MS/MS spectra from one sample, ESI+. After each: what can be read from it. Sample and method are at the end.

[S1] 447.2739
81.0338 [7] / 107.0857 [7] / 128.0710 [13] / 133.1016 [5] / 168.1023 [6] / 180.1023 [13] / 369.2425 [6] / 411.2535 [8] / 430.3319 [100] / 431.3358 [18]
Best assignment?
Ion formula probably C26H39O6+. Some main peaks are unassigned, so the spectrum may be mixed. tR 207 s.

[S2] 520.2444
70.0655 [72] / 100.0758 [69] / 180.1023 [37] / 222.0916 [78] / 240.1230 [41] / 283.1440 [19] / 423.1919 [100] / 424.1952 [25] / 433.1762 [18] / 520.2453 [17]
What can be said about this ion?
Ion formula probably C29H34N3O6+. tR 209 s.
Annotated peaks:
- 520.2453 C29H34N3O6+ (precursor)
- 433.1762 C25H25N2O5+ (C4H9NO lost)
- 423.1919 C24H27N2O5+ (C5H7NO lost)
- 283.1440 C17H19N2O2+
- 240.1230 C12H18NO4+
- 222.0916 C15H12NO+
- 180.1023 C10H14NO2+
- 100.0758 C5H10NO+
- 70.0655 C4H8N+

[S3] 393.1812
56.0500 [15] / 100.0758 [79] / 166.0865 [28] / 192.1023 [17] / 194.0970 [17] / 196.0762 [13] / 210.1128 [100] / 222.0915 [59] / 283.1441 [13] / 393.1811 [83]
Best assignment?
[M+H]+ of C23H24N2O4, probably Oc1ccccc1OCCNCC(O)COc1cccc2[nH]c3ccccc3c12. Likely class: Indoles and derivatives. tR 210 s.
Annotated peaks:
- 393.1811 C23H25N2O4+ (precursor)
- 283.1441 C17H19N2O2+
- 222.0915 C15H12NO+
- 210.1128 C11H16NO3+
- 196.0762 C13H10NO+
- 194.0970 C14H12N+
- 192.1023 C11H14NO2+
- 166.0865 C9H12NO2+
- 100.0758 C5H10NO+
- 56.0500 C3H6N+
Possible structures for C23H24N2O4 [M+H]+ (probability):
- 0.70 Oc1ccccc1OCCNCC(O)COc1cccc2[nH]c3ccccc3c12
- 0.30 none of these

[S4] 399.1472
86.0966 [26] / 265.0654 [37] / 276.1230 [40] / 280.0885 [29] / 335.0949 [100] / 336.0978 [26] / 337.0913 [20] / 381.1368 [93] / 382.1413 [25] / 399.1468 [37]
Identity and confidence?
Ion C22H24ClN2O3+, likely [M+H]+ of C22H23ClN2O3; structure open. tR 214 s.
Annotated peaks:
- 399.1468 C22H24ClN2O3+ (precursor)
- 381.1368 C22H22ClN2O2+ (H2O lost)
- 335.0949 C20H16ClN2O+ (C2H8O2 lost)
- 280.0885 C18H15ClN+
- 265.0654 C17H12ClN+•
- 86.0966 C5H12N+
Possible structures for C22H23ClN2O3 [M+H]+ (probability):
- 0.09 CCOC(=O)N1CCC(=C2c3ccc(Cl)cc3CCc3ccc[n+]([O-])c32)CC1
- 0.05 CCOC(=O)N1CCC(=C2c3ccc(Cl)cc3CCc3cccnc32)C(O)C1
- 0.04 CCOC(=O)N1CCC(C2(O)c3ccc(Cl)cc3C=Cc3cccnc32)CC1 (in silico)
- 0.82 none of these

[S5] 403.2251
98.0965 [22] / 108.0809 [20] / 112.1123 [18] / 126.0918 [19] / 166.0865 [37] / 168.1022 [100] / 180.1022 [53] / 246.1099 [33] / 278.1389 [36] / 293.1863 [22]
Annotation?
Low-mass fragments fit 126.0918 C7H12NO+, 112.1123 C7H14N+, 108.0809 C7H10N+, 98.0965 C6H12N+. Formula: undetermined. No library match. tR 215 s.

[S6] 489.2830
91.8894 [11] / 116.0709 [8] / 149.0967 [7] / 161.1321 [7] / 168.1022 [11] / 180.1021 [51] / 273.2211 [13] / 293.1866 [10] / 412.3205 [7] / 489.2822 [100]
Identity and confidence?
Low-mass fragments fit 149.0967 C10H13O+, 116.0709 C5H10NO2+. Formula: undetermined. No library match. tR 217 s.

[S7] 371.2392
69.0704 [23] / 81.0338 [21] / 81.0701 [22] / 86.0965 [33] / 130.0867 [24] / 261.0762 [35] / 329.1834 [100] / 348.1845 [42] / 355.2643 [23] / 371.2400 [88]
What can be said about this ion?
Low-mass fragments fit 130.0867 C6H12NO2+, 86.0965 C5H12N+, 81.0701 C6H9+, 81.0338 C5H5O+, 69.0704 C5H9+. Commonly read as 86.0965 (leucine or isoleucine immonium), though other structures fit. Formula: undetermined. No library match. tR 218 s.

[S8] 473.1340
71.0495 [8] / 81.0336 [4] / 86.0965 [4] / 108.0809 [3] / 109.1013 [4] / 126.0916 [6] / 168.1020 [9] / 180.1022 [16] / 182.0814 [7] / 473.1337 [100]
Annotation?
Low-mass fragments fit 126.0916 C7H12NO+, 109.1013 C8H13+, 108.0809 C7H10N+, 86.0965 C5H12N+, 81.0336 C5H5O+, 71.0495 C4H7O+. Commonly read as 86.0965 (leucine or isoleucine immonium), though other structures fit. Candidate ion formulas, none certain: C26H21N2O7+, score 0.15. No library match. tR 224 s.

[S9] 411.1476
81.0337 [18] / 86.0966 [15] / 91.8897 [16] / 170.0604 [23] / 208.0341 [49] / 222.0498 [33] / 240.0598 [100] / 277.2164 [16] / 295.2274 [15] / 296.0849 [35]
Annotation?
Low-mass fragments fit 86.0966 C5H12N+, 81.0337 C5H5O+. Commonly read as 86.0966 (leucine or isoleucine immonium), though other structures fit. Formula: undetermined. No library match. tR 225 s.

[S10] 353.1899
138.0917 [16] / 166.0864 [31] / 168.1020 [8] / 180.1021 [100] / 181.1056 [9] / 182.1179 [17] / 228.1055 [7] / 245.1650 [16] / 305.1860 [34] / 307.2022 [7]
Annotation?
Precursor loses CH4S to 305.1860. Candidate ion formulas, none certain: C18H29N2O3S+, score 0.57. If right, neutral C18H28N2O3S, [M+H]+. If C18H29N2O3S+: main product ions: 307.2022 C17H27N2O3+, 305.1860 C17H25N2O3+, 245.1650 C15H21N2O+, 228.1055 C11H18NO2S+, 182.1179 C10H16NO2+, 180.1021 C10H14NO2+, 168.1020 C9H14NO2+, 166.0864 C9H12NO2+, 138.0917 C8H12NO+. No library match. tR 227 s.

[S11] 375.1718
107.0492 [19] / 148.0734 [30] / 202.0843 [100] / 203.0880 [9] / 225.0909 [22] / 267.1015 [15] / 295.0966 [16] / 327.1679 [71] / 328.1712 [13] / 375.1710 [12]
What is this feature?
Precursor loses CH4S to 327.1679. Low-mass fragments fit 107.0492 C7H7O+. Formula: undetermined. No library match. tR 227 s.

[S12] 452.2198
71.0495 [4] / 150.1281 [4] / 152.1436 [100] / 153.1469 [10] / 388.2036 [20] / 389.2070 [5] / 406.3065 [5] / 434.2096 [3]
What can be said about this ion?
Ion C23H35NO6P+, likely [M+H]+ of C23H34NO6P; structure open. Likely class: Carboxylic acids and derivatives. tR 228 s.
Annotated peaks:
- 388.2036 C22H31NO3P+ (CH2O2 + H2O lost)
- 152.1436 C10H18N+
- 150.1281 C10H16N+
- 71.0495 C4H7O+
Possible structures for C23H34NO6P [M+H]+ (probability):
- 0.19 O=C(O)C1CC(C2CCCCC2)CN1C(=O)CP(=O)(O)CCCCc1ccc(O)cc1
- 0.07 O=C(O)C1CC(C2CCCCC2)CN1C(=O)CP(=O)(O)CCCCc1cccc(O)c1 (in silico)
- 0.03 O=C(O)C1CC(C2CCCCC2)CN1C(=O)CP(=O)(O)CCCCc1ccccc1O (in silico)
- 0.71 none of these

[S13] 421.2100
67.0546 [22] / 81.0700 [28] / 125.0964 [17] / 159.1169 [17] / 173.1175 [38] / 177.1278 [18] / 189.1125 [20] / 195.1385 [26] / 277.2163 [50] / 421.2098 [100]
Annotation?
Ion C23H30N2NaO4+, likely [M+Na]+ of C23H30N2O4; structure open. This ion alone may not settle the call. tR 229 s.
Annotated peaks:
- 421.2098 C23H30N2NaO4+ (precursor)
- 195.1385 C12H19O2+
- 189.1125 C9H17O4+
- 177.1278 C12H17O+
- 173.1175 C9H17O3+
- 159.1169 C12H15+
- 125.0964 C8H13O+
- 81.0700 C6H9+
- 67.0546 C5H7+

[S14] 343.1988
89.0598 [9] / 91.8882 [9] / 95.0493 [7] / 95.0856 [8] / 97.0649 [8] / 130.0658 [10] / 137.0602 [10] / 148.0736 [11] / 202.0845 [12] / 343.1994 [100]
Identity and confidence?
Ion formula probably C18H28N2NaO3+. This ion alone may not settle the call. tR 232 s.
Annotated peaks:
- 343.1994 C18H28N2NaO3+ (precursor)
- 202.0845 C10H13NNaO2+
- 148.0736 C7H11NNaO+
- 137.0602 C8H9O2+
- 130.0658 C9H8N+
- 97.0649 C6H9O+
- 95.0856 C7H11+
- 95.0493 C6H7O+

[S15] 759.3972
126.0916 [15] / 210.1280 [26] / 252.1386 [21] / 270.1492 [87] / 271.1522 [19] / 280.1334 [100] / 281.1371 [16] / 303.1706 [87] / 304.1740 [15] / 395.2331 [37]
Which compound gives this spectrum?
Low-mass fragments fit 126.0916 C7H12NO+. Formula: undetermined. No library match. tR 237 s.

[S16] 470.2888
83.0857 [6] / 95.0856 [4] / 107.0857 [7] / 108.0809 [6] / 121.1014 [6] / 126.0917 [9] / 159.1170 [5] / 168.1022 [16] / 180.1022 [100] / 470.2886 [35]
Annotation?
Ion C26H41NNaO5+, likely [M+Na]+ of C26H41NO5; structure open. Likely class: Steroids and steroid derivatives. This ion alone may not settle the call. tR 240 s.
Annotated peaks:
- 470.2886 C26H41NNaO5+ (precursor)
- 180.1022 C10H14NO2+
- 168.1022 C9H14NO2+
- 159.1170 C12H15+
- 126.0917 C7H12NO+
- 121.1014 C9H13+
- 108.0809 C7H10N+
- 107.0857 C8H11+
- 95.0856 C7H11+
- 83.0857 C6H11+

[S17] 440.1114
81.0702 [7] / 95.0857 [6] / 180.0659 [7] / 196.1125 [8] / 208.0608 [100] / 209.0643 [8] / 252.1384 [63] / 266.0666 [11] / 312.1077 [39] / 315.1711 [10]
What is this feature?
Low-mass fragments fit 95.0857 C7H11+, 81.0702 C6H9+. Formula: undetermined. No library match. tR 243 s.

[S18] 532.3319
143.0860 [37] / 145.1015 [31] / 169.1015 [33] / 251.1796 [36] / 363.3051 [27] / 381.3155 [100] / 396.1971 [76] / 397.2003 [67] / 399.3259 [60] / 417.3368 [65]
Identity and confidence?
Low-mass fragments fit 169.1015 C13H13+, 145.1015 C11H13+, 143.0860 C11H11+. Formula: undetermined. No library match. tR 258 s.

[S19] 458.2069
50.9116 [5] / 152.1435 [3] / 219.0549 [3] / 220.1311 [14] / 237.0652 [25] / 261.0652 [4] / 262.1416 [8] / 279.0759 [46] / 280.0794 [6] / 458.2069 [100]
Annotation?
[M+Na]+ of C23H34NO5P, probably Fosinoprilat, O=C(O)C1CC(C2CCCCC2)CN1C(=O)CP(=O)(O)CCCCc1ccccc1. Likely class: Carboxylic acids and derivatives. tR 264 s.
Annotated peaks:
- 458.2069 C23H34NNaO5P+ (precursor)
- 279.0759 C12H17NaO4P+
- 261.0652 C12H15NaO3P+
- 237.0652 C10H15NaO3P+
- 220.1311 C11H19NNaO2+
- 152.1435 C10H18N+
Possible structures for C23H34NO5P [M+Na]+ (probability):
- 0.83 Fosinoprilat, O=C(O)C1CC(C2CCCCC2)CN1C(=O)CP(=O)(O)CCCCc1ccccc1
- 0.17 none of these

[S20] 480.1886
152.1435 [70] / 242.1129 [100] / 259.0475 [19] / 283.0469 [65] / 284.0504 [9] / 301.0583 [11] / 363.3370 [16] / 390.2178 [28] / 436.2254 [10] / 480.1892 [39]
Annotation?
Low-mass fragments fit 152.1435 C10H18N+. Formula: undetermined. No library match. tR 265 s.

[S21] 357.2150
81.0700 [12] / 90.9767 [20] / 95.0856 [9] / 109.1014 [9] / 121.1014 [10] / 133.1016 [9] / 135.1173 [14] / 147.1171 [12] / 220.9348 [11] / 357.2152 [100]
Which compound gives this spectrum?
Low-mass fragments fit 147.1171 C11H15+, 135.1173 C10H15+, 133.1016 C10H13+, 121.1014 C9H13+, 109.1014 C8H13+, 95.0856 C7H11+, 81.0700 C6H9+. Formula: undetermined. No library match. tR 272 s.

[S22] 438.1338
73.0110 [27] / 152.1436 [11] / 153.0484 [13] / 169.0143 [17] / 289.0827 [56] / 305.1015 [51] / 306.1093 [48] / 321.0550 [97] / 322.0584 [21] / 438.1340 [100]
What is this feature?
Candidate ion formulas, none certain: C19H24N3O7S+, score 0.63. If right, neutral C19H23N3O7S, [M+H]+. If C19H24N3O7S+: peaks explained: 321.0550 C14H13N2O5S+, 306.1093 C14H16N3O5+, 305.1015 C16H17O6+, 289.0827 C14H13N2O5+, 169.0143 C7H5O5+, 153.0484 C7H9N2S+, 152.1436 C10H18N+, 73.0110 C3H5S+. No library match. tR 304 s.

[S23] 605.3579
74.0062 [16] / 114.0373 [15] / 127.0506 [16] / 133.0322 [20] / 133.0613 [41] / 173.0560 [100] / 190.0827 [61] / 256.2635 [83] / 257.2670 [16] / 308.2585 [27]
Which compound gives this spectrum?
Low-mass fragments fit 173.0560 C6H9N2O4+, 127.0506 C5H7N2O2+. Formula: undetermined. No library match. tR 309 s.

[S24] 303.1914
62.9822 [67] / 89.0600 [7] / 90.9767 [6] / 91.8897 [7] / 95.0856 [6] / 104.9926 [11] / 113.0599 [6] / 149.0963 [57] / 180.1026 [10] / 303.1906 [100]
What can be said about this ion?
Low-mass fragments fit 149.0963 C10H13O+, 113.0599 C6H9O2+, 95.0856 C7H11+, 89.0600 C4H9O2+. Formula: undetermined. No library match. tR 347 s.

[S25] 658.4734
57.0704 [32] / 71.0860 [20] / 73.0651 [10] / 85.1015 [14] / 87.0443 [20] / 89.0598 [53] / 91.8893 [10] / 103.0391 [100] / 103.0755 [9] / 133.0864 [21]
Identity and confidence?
Tentatively CCCCCCCCCCCCOCCOCCOCCOCCOCCOCCOCCOCCOCCOCC(=O)O or a related isomer (C32H64O12, [M+NH4]+). tR 358 s.
Annotated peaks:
- 133.0864 C6H13O3+
- 103.0755 C5H11O2+
- 103.0391 C4H7O3+
- 89.0598 C4H9O2+
- 87.0443 C4H7O2+
- 85.1015 C6H13+
- 73.0651 C4H9O+
- 71.0860 C5H11+
- 57.0704 C4H9+
Possible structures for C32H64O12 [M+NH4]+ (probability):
- 0.69 CCCCCCCCCCCCOCCOCCOCCOCCOCCOCCOCCOCCOCCOCC(=O)O
- 0.31 none of these

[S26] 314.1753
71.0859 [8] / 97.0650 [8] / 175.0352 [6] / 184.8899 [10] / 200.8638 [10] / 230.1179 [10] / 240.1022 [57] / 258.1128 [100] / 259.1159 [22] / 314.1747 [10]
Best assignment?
Ion formula probably C19H24NO3+. tR 402 s.
Annotated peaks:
- 314.1747 C19H24NO3+ (precursor)
- 258.1128 C15H16NO3+ (C4H8 lost)
- 240.1022 C15H14NO2+ (C4H10O lost)
- 230.1179 C14H16NO2+ (C5H8O lost)
- 97.0650 C6H9O+
- 71.0859 C5H11+

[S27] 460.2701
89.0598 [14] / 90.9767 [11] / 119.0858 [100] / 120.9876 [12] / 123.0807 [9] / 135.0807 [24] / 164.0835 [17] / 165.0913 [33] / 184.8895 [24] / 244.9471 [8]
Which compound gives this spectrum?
Low-mass fragments fit 135.0807 C9H11O+, 123.0807 C8H11O+, 119.0858 C9H11+, 89.0598 C4H9O2+. Candidate ion formulas, none certain: C26H38NO6+, score 0.50. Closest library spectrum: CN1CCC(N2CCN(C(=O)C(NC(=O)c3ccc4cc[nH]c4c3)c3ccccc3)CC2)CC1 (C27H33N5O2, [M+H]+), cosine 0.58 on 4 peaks; too weak to name it. tR 425 s.

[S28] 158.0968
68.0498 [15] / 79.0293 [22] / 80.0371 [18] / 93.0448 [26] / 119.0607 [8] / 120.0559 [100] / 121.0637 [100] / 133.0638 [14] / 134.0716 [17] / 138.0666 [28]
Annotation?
Formula: undetermined. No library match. tR 491 s.
